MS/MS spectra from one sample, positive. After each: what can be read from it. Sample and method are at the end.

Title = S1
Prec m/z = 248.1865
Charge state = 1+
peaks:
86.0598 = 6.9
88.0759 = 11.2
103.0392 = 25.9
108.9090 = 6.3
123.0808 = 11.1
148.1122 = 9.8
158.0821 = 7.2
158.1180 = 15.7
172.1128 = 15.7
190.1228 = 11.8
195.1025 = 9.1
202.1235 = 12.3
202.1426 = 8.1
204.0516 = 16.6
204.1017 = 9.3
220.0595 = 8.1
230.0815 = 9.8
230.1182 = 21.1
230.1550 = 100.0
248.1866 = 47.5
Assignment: Best ion formula, uncertain: C12H26NO4+. This scan alone may not settle the call. tR 42 s.

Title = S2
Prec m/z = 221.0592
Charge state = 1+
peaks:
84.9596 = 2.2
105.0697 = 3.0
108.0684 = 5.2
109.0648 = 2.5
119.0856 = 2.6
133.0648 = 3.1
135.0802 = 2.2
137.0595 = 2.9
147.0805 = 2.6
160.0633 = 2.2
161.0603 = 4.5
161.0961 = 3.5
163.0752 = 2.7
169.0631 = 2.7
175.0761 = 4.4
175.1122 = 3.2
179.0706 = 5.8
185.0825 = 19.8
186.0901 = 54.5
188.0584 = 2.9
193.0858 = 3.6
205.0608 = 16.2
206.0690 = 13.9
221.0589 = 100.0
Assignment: C10H10ClN4+; most likely C10H9ClN4 as [M+H]+. No structure assigned. This scan alone may not settle the call. tR 59 s.
Annotated peaks: m/z 221.0589 precursor; m/z 186.0901 C10H10N4+•; m/z 185.0825 C10H9N4+ (HCl lost); m/z 105.0697 C8H9+ (C2HClN4 lost)

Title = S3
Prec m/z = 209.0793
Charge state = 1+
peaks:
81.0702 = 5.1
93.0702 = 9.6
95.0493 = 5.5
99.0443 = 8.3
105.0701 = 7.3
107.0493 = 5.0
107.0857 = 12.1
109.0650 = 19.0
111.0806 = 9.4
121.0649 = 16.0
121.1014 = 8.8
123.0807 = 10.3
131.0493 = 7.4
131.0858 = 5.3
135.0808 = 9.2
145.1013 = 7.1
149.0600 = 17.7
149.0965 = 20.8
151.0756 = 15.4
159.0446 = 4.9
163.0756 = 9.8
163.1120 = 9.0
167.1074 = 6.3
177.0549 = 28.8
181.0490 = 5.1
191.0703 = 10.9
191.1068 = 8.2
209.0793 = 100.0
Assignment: C9H14NaO4+; most likely C9H14O4 as [M+Na]+. No structure assigned. Another ion of the same compound would help confirm this. tR 47 s.
Annotated peaks: m/z 209.0793 precursor; m/z 151.0756 C9H11O2+ (H3NaO2 lost); m/z 149.0600 C9H9O2+ (H5NaO2 lost); m/z 131.0493 C9H7O+ (H7NaO3 lost); m/z 121.0649 C8H9O+ (CH5NaO3 lost); m/z 111.0806 C7H11O+ (C2H3NaO3 lost); m/z 109.0650 C7H9O+ (C2H5NaO3 lost); m/z 107.0857 C8H11+ (CH3NaO4 lost); m/z 107.0493 C7H7O+ (C2H7NaO3 lost); m/z 105.0701 C8H9+ (CH5NaO4 lost); m/z 99.0443 C5H7O2+ (C4H7NaO2 lost); m/z 95.0493 C6H7O+ (C3H7NaO3 lost); m/z 93.0702 C7H9+ (C2H5NaO4 lost); m/z 81.0702 C6H9+ (C3H5NaO4 lost)

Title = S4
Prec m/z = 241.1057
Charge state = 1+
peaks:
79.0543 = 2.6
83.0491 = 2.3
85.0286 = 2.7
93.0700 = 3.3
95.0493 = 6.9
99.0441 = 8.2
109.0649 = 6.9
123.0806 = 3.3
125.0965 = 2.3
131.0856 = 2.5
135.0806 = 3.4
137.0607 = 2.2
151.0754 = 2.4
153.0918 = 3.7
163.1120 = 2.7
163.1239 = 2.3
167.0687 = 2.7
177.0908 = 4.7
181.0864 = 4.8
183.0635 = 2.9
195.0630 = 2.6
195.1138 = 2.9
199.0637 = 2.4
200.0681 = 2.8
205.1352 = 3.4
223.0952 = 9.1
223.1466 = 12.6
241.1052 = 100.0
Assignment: Precursor loses H2O to 223.0952, C2H6O to 195.0630. Fragments with one fitting formula: 163.1120 C11H15O+, 131.0856 C10H11+, 109.0649 C7H9O+, 99.0441 C5H7O2+, 95.0493 C6H7O+, 93.0700 C7H9+, 85.0286 C4H5O2+, 79.0543 C6H7+. No formula scored well. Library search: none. tR 50 s.

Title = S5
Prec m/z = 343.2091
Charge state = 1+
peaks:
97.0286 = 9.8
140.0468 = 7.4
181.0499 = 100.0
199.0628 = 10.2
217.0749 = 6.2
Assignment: Best ion formula, uncertain: C16H32NaO6+. This scan alone may not settle the call. tR 53 s.

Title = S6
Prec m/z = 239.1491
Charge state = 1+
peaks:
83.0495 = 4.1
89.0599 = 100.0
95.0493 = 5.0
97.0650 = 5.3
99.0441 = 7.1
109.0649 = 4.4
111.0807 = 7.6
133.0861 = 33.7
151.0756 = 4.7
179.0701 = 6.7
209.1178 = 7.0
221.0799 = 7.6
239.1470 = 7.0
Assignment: Likely pentaethylene glycol, OCCOCCOCCOCCOCCO (C10H22O6, [M+H]+). Class: Organooxygen compounds. tR 56 s.
Possible structures for C10H22O6 [M+H]+ (probability): pentaethylene glycol, OCCOCCOCCOCCOCCO, p=0.85; something else, p=0.15
Annotated peaks: m/z 239.1470 precursor; m/z 151.0756 C9H11O2+ (CH12O4 lost); m/z 111.0807 C7H11O+ (C3H12O5 lost); m/z 109.0649 C7H9O+ (C3H14O5 lost); m/z 99.0441 C5H7O2+ (C5H16O4 lost); m/z 97.0650 C6H9O+ (C4H14O5 lost); m/z 95.0493 C6H7O+ (C4H16O5 lost); m/z 89.0599 C4H9O2+ (C6H14O4 lost); m/z 83.0495 C5H7O+ (C5H16O5 lost)

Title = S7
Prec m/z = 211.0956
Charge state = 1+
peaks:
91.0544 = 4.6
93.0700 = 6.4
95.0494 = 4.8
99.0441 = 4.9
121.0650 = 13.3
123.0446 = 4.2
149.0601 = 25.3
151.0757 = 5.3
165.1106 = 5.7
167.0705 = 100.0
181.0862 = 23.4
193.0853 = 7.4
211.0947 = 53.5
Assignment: Best ion formula, uncertain: C9H16NaO4+. This scan alone may not settle the call. tR 39 s.

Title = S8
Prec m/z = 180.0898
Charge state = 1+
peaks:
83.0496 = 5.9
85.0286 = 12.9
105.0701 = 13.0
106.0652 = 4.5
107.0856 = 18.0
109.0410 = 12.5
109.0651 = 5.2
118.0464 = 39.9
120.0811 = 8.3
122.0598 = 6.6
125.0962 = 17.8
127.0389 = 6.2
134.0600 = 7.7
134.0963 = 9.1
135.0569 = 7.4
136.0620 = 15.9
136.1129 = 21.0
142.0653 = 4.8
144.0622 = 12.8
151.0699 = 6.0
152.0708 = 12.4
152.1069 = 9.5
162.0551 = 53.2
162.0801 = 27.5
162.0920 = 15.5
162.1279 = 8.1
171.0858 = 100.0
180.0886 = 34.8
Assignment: Precursor loses H2O to 162.0801. Fragments with one fitting formula: 152.0708 C8H10NO2+, 136.0620 C5H6N5+, 134.0963 C9H12N+, 120.0811 C8H10N+, 109.0651 C7H9O+, 107.0856 C8H11+, 105.0701 C8H9+. Possible markers: 136.0620 (protonated adenine). No formula scored well. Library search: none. tR 49 s.

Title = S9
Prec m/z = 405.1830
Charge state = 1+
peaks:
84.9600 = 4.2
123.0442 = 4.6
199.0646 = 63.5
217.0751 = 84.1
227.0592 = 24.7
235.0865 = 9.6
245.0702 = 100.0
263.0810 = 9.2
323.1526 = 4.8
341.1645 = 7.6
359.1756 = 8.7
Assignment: Formula candidates: C19H30N2NaO4S+ (89% of fragment height). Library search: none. tR 56 s.

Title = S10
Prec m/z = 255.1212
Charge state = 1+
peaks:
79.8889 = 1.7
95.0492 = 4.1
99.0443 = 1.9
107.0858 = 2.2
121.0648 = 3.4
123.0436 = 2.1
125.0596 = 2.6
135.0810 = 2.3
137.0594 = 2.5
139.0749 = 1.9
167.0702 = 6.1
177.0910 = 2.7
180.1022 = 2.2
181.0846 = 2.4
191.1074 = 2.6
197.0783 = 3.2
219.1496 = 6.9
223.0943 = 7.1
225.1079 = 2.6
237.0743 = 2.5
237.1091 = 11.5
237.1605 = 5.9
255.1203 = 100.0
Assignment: Best ion formula, uncertain: C11H20NaO5+. tR 59 s.
Possible structures for C11H20O5 [M+Na]+ (probability): CCOC(=O)CC(C)(O)C1COC(C)(C)O1, p=0.10; something else, p=0.90
Annotated peaks: m/z 255.1203 precursor; m/z 237.1091 C11H18NaO4+ (H2O lost); m/z 223.0943 C10H16NaO4+ (CH4O lost); m/z 197.0783 C8H14NaO4+ (C3H6O lost); m/z 181.0846 C8H14NaO3+ (C3H6O2 lost); m/z 177.0910 C11H13O2+ (H7NaO3 lost); m/z 167.0702 C9H11O3+ (C2H9NaO2 lost); m/z 139.0749 C8H11O2+ (C3H9NaO3 lost); m/z 137.0594 C8H9O2+ (C3H11NaO3 lost); m/z 125.0596 C7H9O2+ (C4H11NaO3 lost); m/z 123.0436 C7H7O2+ (C4H13NaO3 lost); m/z 121.0648 C8H9O+ (C3H11NaO4 lost); m/z 107.0858 C8H11+ (C3H9NaO5 lost); m/z 99.0443 C5H7O2+ (C6H13NaO3 lost); m/z 95.0492 C6H7O+ (C5H13NaO4 lost)

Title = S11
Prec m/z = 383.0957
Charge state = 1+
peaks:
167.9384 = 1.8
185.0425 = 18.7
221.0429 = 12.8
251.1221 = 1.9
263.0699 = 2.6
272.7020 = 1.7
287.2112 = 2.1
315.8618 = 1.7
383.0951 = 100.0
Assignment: [M+Na]+ of C15H20O10; probably COc1cc(C(=O)OC2OC(CO)C(O)C(O)C2O)cc(O)c1OC or a near isomer. This scan alone may not settle the call. tR 44 s.
Annotated peaks: m/z 383.0951 precursor; m/z 221.0429 C9H10NaO5+ (C6H10O5 lost); m/z 185.0425 C6H10NaO5+ (C9H10O5 lost)

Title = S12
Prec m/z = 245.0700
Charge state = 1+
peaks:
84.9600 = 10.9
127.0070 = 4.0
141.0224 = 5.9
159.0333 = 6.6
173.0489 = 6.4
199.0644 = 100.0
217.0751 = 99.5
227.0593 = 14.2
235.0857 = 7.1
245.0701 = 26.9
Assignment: Likely metal adduct ion. tR 48 s.

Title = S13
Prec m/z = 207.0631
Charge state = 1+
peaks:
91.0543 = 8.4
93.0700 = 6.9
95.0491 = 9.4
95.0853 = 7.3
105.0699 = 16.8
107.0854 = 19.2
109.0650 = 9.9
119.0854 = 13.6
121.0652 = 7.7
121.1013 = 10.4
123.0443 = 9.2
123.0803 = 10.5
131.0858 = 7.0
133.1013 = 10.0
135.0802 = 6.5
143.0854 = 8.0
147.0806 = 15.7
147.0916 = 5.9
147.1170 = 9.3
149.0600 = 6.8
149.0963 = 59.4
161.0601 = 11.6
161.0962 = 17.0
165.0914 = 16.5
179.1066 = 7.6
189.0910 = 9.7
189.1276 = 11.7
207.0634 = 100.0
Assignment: Best ion formula, uncertain: C9H12NaO4+. Another ion of the same compound would help confirm this. tR 58 s.

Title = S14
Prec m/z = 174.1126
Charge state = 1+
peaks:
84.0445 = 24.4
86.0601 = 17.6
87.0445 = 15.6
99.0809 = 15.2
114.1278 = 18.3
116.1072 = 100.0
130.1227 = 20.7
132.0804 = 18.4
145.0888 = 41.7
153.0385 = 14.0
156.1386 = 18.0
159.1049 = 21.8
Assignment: Best ion formula, uncertain: C8H16NO3+. tR 59 s.
Annotated peaks: m/z 130.1227 C7H16NO+ (CO2 lost); m/z 116.1072 C6H14NO+ (C2H2O2 lost); m/z 99.0809 C6H11O+ (C2H5NO2 lost); m/z 87.0445 C4H7O2+ (C4H9NO lost); m/z 86.0601 C4H8NO+ (C4H8O2 lost); m/z 84.0445 C4H6NO+ (C4H10O2 lost)

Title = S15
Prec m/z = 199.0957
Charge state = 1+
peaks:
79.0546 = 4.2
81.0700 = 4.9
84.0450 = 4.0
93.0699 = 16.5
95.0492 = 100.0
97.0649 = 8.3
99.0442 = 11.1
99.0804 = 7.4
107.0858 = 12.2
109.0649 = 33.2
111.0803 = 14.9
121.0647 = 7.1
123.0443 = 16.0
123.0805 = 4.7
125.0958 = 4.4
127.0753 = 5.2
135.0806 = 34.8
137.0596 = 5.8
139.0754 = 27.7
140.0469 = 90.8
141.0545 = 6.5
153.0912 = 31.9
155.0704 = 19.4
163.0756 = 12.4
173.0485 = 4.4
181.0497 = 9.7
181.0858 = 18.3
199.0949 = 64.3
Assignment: Precursor loses H2O to 181.0858, 2 H2O to 163.0756, CH2O2 to 153.0912, C2H4O2 to 139.0754. Fragments with one fitting formula: 155.0704 C8H11O3+, 123.0443 C7H7O2+, 109.0649 C7H9O+, 107.0858 C8H11+, 99.0442 C5H7O2+, 97.0649 C6H9O+, 95.0492 C6H7O+, 93.0699 C7H9+. No formula scored well. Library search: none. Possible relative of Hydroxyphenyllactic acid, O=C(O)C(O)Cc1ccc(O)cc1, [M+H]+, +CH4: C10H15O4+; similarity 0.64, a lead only. tR 60 s.

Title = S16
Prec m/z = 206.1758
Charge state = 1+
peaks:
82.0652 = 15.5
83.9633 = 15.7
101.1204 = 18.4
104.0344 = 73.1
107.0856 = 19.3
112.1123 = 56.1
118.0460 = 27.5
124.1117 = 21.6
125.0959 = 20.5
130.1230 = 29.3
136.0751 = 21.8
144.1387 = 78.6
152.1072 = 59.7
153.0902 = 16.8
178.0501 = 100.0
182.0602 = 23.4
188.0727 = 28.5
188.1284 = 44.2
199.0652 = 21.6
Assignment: Best ion formula, uncertain: C10H24NO3+. tR 52 s.

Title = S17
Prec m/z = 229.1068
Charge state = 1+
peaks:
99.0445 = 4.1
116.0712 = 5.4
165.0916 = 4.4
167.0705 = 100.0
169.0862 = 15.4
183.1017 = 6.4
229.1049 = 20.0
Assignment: C11H17O5+; most likely C11H16O5 as [M+H]+. No structure assigned. This scan alone may not settle the call. tR 42 s.
Possible structures for C11H16O5 [M+H]+ (probability): 3-(4-hydroxy-3,5-dimethoxyphenyl)propane-1,2-diol, COc1cc(CC(O)CO)cc(OC)c1O, p=0.40; chlamydospordiol, COc1cc(=O)oc(C(C)C(C)O)c1CO, p=0.03; something else, p=0.57
Annotated peaks: m/z 229.1049 precursor; m/z 183.1017 C10H15O3+ (CH2O2 lost); m/z 169.0862 C9H13O3+ (C2H4O2 lost); m/z 167.0705 C9H11O3+ (C2H6O2 lost); m/z 165.0916 C10H13O2+ (CH2O2 + H2O lost); m/z 99.0445 C5H7O2+ (C6H10O3 lost)

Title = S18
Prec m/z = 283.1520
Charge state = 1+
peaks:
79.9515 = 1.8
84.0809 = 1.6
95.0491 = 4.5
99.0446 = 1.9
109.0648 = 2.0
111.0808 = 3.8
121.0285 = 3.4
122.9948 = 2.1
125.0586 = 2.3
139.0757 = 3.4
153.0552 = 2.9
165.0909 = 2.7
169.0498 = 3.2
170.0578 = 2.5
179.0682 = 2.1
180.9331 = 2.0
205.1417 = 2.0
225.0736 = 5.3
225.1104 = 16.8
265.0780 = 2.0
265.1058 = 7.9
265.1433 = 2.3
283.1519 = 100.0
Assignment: Best ion formula, uncertain: C13H24NaO5+. tR 58 s.
Annotated peaks: m/z 283.1519 precursor; m/z 225.1104 C10H18NaO4+ (C3H6O lost); m/z 225.0736 C9H14NaO5+ (C4H10 lost); m/z 179.0682 C8H12NaO3+ (C5H12O2 lost); m/z 165.0909 C10H13O2+ (C3H11NaO3 lost); m/z 153.0552 C8H9O3+ (C5H15NaO2 lost); m/z 139.0757 C8H11O2+ (C5H13NaO3 lost); m/z 121.0285 C7H5O2+ (C6H19NaO3 lost); m/z 111.0808 C7H11O+ (C6H13NaO4 lost); m/z 109.0648 C7H9O+ (C6H15NaO4 lost); m/z 99.0446 C5H7O2+ (C8H17NaO3 lost); m/z 95.0491 C6H7O+ (C7H17NaO4 lost)

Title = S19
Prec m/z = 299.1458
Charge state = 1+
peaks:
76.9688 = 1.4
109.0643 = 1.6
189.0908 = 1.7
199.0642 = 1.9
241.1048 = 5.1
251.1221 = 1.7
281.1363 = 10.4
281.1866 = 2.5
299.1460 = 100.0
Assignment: Best ion formula, uncertain: C13H24NaO6+. tR 54 s.
Annotated peaks: m/z 299.1460 precursor; m/z 281.1363 C13H22NaO5+ (H2O lost); m/z 241.1048 C10H18NaO5+ (C3H6O lost); m/z 189.0908 C12H13O2+ (CH11NaO4 lost); m/z 109.0643 C7H9O+ (C6H15NaO5 lost)

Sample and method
Source given for the study: Homo sapiens
MS platform: Q Exactive
Extract: ethanol
Setting: house
Material: surface swab
Data set: Homechem LCMS data
Repository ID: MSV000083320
